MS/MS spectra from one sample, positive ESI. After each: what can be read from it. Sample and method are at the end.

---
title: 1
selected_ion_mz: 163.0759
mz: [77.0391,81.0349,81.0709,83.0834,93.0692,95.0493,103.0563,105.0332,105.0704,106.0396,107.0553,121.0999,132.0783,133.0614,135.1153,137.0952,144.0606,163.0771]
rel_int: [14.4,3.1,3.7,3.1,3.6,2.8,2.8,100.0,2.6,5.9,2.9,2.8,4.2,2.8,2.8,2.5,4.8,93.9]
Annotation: Tentative formulas, best first: C10H11O2+ (score 0.90, explains 37%). If C10H11O2+: fragments: 105.0332 C7H5O+, 77.0391 C6H5+. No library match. RT 208 s.

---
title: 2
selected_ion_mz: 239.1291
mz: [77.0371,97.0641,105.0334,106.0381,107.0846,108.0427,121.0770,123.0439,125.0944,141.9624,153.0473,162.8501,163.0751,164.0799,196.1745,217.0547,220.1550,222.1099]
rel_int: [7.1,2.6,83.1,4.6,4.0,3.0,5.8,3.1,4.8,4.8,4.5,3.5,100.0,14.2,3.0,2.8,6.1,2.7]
annotation: [null,null,"C7H5O+",null,null,null,null,null,null,null,null,null,"C10H11O2+ (C3H8O2 lost)",null,null,null,null,null]
Annotation: Ion C13H19O4+, likely [M+H]+ of C13H18O4; structure open. A better scan would help confirm this. RT 208 s.
Ranked candidates for C13H18O4 [M+H]+: 1-(2-hydroxypropoxy)propan-2-yl benzoate, CC(O)COCC(C)OC(=O)c1ccccc1: 0.17; 1-(1-hydroxypropan-2-yloxy)propan-2-yl benzoate, CC(CO)OCC(C)OC(=O)c1ccccc1: 0.08; 2-(2-hydroxypropoxy)propyl benzoate, CC(O)COC(C)COC(=O)c1ccccc1: 0.08; 3-(3-hydroxypropoxy)propyl benzoate, O=C(OCCCOCCCO)c1ccccc1: 0.05; 2-(1-hydroxypropan-2-yloxy)propyl benzoate, CC(CO)OC(C)COC(=O)c1ccccc1: 0.04; something else: 0.58

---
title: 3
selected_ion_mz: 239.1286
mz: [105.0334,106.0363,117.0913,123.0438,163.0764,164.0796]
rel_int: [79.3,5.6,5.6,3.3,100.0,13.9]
annotation: ["C7H5O+",null,"C6H13O2+",null,"C10H11O2+ (C3H8O2 lost)",null]
Annotation: Ion C13H19O4+, likely [M+H]+ of C13H18O4; structure open. A better scan would help confirm this. RT 212 s.
Ranked candidates for C13H18O4 [M+H]+: 1-(2-hydroxypropoxy)propan-2-yl benzoate, CC(O)COCC(C)OC(=O)c1ccccc1: 0.17; 1-(1-hydroxypropan-2-yloxy)propan-2-yl benzoate, CC(CO)OCC(C)OC(=O)c1ccccc1: 0.08; 2-(2-hydroxypropoxy)propyl benzoate, CC(O)COC(C)COC(=O)c1ccccc1: 0.08; 3-(3-hydroxypropoxy)propyl benzoate, O=C(OCCCOCCCO)c1ccccc1: 0.05; 2-(1-hydroxypropan-2-yloxy)propyl benzoate, CC(CO)OC(C)COC(=O)c1ccccc1: 0.04; something else: 0.58

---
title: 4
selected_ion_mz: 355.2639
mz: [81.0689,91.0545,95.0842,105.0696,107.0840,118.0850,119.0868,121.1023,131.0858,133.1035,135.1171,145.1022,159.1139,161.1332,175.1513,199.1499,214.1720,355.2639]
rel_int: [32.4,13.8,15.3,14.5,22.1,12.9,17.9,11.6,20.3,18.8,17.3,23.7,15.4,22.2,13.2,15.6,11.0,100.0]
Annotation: Ion formula C24H35O2+; adduct and structure open. RT 214 s.

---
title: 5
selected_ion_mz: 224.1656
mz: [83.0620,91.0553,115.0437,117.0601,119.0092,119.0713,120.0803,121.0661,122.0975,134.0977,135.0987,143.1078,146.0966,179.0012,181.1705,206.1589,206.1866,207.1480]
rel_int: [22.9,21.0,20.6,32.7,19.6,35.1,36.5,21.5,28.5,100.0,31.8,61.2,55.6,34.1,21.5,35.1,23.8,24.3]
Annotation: Tentative composition C13H22NO2+. RT 214 s.

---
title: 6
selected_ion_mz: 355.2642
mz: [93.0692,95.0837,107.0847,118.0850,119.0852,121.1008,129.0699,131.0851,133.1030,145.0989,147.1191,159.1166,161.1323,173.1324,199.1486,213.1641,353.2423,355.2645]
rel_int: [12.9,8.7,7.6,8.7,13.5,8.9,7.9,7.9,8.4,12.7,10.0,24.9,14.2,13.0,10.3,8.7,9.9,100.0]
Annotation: Fragments with one fitting formula: 173.1324 C13H17+, 161.1323 C12H17+, 159.1166 C12H15+, 131.0851 C10H11+, 129.0699 C10H9+, 121.1008 C9H13+, 119.0852 C9H11+. No formula scored well. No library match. RT 215 s.

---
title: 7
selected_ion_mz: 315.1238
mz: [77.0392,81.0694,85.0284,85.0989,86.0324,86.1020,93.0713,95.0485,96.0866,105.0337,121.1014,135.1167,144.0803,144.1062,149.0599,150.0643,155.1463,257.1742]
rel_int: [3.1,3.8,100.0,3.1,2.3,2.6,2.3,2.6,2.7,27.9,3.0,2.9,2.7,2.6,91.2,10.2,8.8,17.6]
annotation: [null,null,"C4H5O2+",null,null,null,null,null,null,"C7H5O+",null,null,null,null,"C9H9O2+",null,null,null]
Annotation: [M+H]+ of C18H18O5; best candidate, uncertain: Diethylene glycol dibenzoate, O=C(OCCOCCOC(=O)c1ccccc1)c1ccccc1. RT 215 s.
Ranked candidates for C18H18O5 [M+H]+: Diethylene glycol dibenzoate, O=C(OCCOCCOC(=O)c1ccccc1)c1ccccc1: 0.61; something else: 0.39

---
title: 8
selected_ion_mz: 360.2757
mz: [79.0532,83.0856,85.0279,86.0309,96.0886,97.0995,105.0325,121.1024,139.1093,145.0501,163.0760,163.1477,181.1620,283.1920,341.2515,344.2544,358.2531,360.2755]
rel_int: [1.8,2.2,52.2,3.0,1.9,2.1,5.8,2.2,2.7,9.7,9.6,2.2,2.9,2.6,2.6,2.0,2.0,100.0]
annotation: [null,"C6H11+","C4H5O2+",null,null,null,null,null,null,"C6H9O4+","C10H11O2+","C12H19+",null,null,null,null,null,"C19H38NO5+ precursor"]
Annotation: Tentative composition C19H38NO5+. A better scan would help confirm this. RT 216 s.

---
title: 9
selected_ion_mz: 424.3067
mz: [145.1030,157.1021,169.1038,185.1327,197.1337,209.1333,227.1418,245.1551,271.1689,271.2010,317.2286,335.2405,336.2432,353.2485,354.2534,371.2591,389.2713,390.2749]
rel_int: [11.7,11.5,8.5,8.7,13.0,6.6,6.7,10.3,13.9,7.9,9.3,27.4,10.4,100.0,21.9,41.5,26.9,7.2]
annotation: [null,"C12H13+",null,"C14H17+","C15H17+","C16H17+",null,null,null,null,null,null,null,"C24H33O2+ (H9NO3 lost)",null,"C24H35O3+ (2 H2O + NH3 lost)",null,null]
Annotation: [M+NH4]+ of C24H38O5; best candidate, uncertain: 7-Ketodeoxycholic acid, CC(CCC(=O)O)C1CCC2C3C(=O)CC4CC(O)CCC4(C)C3CC(O)C12C. RT 218 s.
Ranked candidates for C24H38O5 [M+NH4]+: 7-Ketodeoxycholic acid, CC(CCC(=O)O)C1CCC2C3C(=O)CC4CC(O)CCC4(C)C3CC(O)C12C: 0.64; something else: 0.36

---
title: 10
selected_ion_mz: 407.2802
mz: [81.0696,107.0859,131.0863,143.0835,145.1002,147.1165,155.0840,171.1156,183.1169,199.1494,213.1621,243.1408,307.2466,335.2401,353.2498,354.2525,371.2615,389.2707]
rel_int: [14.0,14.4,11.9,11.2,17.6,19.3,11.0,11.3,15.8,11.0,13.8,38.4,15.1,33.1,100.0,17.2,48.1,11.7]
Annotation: Ion formula C24H39O5+; adduct and structure open. A better scan would help confirm this. RT 219 s.

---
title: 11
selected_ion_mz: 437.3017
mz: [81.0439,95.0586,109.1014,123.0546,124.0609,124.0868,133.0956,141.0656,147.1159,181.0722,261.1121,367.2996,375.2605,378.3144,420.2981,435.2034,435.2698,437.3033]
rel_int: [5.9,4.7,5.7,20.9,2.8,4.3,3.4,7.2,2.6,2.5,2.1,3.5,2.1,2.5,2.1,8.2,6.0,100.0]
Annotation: Fragments with one fitting formula: 141.0656 C6H9N2O2+, 124.0868 C6H10N3+, 109.1014 C8H13+. No formula scored well. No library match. RT 219 s.

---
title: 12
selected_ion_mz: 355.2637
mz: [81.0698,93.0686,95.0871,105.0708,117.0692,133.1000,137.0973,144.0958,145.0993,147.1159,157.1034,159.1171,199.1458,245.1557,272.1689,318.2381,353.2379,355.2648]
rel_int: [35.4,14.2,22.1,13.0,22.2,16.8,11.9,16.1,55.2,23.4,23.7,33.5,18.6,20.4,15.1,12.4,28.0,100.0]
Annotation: Tentative composition C24H35O2+. RT 220 s.

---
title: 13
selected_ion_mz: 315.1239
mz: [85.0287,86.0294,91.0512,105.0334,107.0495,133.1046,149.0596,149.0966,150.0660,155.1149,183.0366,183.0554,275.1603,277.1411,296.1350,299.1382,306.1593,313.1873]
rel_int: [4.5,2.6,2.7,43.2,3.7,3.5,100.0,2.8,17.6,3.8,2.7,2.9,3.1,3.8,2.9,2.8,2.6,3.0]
annotation: ["C4H5O2+",null,null,"C7H5O+",null,null,"C9H9O2+",null,null,null,null,null,null,null,null,null,null,null]
Annotation: [M+H]+ of C18H18O5; a weak lead is Diethylene glycol dibenzoate, O=C(OCCOCCOC(=O)c1ccccc1)c1ccccc1 or something close to it. A better scan would help confirm this. RT 221 s.
Ranked candidates for C18H18O5 [M+H]+: Diethylene glycol dibenzoate, O=C(OCCOCCOC(=O)c1ccccc1)c1ccccc1: 0.42; something else: 0.58

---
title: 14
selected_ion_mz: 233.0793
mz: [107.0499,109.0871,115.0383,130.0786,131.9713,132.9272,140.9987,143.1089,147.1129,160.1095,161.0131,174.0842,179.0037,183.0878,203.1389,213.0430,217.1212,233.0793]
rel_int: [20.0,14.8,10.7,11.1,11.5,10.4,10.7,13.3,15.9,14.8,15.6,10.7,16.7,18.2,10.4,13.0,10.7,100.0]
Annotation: Tentative composition C11H14NaO4+. A better scan would help confirm this. Much of the strong signal is not assigned to this ion. RT 222 s.

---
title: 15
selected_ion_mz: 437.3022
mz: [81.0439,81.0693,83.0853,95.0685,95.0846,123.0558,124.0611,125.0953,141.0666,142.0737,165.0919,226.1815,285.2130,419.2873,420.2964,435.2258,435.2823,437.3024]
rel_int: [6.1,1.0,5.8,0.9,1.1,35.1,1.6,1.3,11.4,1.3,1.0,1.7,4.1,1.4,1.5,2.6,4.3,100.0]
annotation: ["C4H5N2+",null,"C6H11+",null,null,"C6H7N2O+",null,null,"C6H9N2O2+",null,null,null,null,null,null,null,null,"C24H41N2O5+ precursor"]
Annotation: Tentative composition C24H41N2O5+. RT 222 s.

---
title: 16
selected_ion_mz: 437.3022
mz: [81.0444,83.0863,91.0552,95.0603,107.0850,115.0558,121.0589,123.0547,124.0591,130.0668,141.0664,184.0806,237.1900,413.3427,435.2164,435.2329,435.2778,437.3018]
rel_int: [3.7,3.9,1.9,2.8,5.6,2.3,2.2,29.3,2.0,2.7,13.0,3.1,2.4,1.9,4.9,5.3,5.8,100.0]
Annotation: Fragments with one fitting formula: 141.0664 C6H9N2O2+, 107.0850 C8H11+, 95.0603 C5H7N2+, 83.0863 C6H11+, 81.0444 C4H5N2+. No formula scored well. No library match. RT 224 s.

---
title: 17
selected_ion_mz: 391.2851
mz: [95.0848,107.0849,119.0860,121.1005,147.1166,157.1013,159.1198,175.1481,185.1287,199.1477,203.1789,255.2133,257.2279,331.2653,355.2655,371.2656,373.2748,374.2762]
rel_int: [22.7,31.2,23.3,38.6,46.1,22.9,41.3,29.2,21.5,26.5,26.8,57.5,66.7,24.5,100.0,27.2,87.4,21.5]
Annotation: Ion formula C24H39O4+; adduct and structure open. RT 225 s.

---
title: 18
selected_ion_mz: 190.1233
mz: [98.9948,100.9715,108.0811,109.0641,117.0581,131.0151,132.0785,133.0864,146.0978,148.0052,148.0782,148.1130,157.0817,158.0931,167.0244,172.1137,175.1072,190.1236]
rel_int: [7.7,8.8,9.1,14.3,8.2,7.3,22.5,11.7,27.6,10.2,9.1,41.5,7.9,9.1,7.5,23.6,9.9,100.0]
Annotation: Tentative composition C12H16NO+. RT 226 s.

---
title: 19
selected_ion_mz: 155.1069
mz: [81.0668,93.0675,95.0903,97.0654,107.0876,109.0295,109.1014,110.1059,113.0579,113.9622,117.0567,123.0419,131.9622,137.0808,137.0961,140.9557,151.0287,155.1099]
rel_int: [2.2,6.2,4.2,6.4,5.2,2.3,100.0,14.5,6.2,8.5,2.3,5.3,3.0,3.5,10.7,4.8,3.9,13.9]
annotation: [null,null,null,"C6H9O+ (C3H6O lost)",null,null,"C8H13+ (CH2O2 lost)",null,null,null,null,null,null,null,"C9H13O+ (H2O lost)",null,null,null]
Annotation: Ion C9H15O2+, likely [M+H]+ of C9H14O2; structure open. A better scan would help confirm this. RT 226 s.

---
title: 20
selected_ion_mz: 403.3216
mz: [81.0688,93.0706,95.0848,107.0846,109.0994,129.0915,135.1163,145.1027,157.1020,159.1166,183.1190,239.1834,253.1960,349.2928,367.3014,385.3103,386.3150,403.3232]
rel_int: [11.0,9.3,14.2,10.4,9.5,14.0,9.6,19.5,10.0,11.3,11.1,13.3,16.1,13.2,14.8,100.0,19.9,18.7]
annotation: [null,"C7H9+","C7H11+",null,null,"C7H13O2+","C10H15+",null,"C12H13+","C12H15+",null,null,null,null,"C26H39O+ (2 H2O lost)","C26H41O2+ (H2O lost)",null,"C26H43O3+ precursor"]
Annotation: Ion formula C26H43O3+; adduct and structure open. A better scan would help confirm this. RT 228 s.

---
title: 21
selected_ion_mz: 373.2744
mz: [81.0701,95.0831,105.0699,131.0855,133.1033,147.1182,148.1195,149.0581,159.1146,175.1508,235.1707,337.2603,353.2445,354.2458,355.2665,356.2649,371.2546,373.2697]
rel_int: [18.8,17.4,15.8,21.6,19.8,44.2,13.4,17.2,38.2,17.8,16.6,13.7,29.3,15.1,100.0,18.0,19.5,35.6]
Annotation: Ion formula C24H37O3+; adduct and structure open. RT 228 s.

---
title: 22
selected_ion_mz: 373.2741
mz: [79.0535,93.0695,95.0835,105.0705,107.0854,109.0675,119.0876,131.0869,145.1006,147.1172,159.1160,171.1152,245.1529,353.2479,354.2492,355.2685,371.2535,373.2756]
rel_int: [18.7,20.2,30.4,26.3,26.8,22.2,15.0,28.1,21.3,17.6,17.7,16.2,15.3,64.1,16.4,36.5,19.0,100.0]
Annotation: Ion formula C24H37O3+; adduct and structure open. RT 229 s.

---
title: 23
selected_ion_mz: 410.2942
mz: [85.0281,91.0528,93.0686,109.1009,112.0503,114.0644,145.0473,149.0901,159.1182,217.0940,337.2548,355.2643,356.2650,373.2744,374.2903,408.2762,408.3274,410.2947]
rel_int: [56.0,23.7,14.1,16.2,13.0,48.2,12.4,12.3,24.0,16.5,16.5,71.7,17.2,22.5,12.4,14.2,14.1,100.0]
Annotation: Fragments with one fitting formula: 112.0503 C4H6N3O+, 109.1009 C8H13+, 85.0281 C4H5O2+. No formula scored well. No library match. RT 229 s.

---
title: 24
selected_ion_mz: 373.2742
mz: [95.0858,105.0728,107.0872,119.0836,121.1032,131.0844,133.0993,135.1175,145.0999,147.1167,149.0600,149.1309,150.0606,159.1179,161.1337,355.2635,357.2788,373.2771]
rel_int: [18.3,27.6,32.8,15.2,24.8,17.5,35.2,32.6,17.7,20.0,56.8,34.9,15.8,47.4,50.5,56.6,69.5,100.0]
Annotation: Losses from the precursor: H2O to 355.2635. Tentative formulas, best first: C24H37O3+ (score 0.92, explains 42%). If C24H37O3+: peaks explained: 355.2635 C24H35O2+, 161.1337 C12H17+, 159.1179 C12H15+, 149.0600 C9H9O2+, 147.1167 C11H15+, 135.1175 C10H15+, 95.0858 C7H11+. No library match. RT 230 s.

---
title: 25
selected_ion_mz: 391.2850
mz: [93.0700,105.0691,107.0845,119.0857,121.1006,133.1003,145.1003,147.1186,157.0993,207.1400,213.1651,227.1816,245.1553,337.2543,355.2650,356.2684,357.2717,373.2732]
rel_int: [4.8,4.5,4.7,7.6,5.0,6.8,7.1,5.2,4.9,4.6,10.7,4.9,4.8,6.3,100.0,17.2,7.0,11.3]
annotation: ["C7H9+","C8H9+",null,"C9H11+","C9H13+",null,null,null,null,null,null,null,null,"C24H33O+ (3 H2O lost)","C24H35O2+ (2 H2O lost)",null,null,"C24H37O3+ (H2O lost)"]
Annotation: Ion formula C24H39O4+; adduct and structure open. Likely class: Steroids and steroid derivatives. A better scan would help confirm this. RT 234 s.

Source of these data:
Source: Homo sapiens
Instrument: maXis
Study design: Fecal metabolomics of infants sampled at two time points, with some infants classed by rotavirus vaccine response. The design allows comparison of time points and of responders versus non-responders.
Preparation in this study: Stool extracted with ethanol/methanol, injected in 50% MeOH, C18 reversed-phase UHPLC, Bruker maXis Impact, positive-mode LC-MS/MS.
Run details: extract: ethanol extraction; clinical group: rotavirus vaccine responder; material: stool; recent antibiotic use: <6 months
Study: CMI - UVA Fecal Metabolomics 10.11.2018
Tags: CMI, GNPS, Fecal, Metabolomics
MassIVE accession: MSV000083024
